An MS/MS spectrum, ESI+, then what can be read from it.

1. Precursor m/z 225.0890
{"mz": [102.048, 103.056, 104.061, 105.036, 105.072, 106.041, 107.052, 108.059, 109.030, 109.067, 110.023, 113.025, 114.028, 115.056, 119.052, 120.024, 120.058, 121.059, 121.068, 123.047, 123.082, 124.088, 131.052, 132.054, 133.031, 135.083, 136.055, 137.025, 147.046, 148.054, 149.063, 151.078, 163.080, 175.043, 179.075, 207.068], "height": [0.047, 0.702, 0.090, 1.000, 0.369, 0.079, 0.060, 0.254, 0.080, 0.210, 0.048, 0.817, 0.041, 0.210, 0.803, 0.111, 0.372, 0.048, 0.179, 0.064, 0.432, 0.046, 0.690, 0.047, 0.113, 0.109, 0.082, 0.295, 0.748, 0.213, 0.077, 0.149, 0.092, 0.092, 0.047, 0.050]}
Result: Tentative composition C15H13O2+. Much of the strong signal is not assigned to this ion.

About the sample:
Study organism: Fungus from Brazilian amazon
Acquired on: Xevo G2-S QTof
Setting: Brazilian Amazon
Method: Xevo G2-S QTof
Study: Metabolomic of Fungus from Brazilian amazon
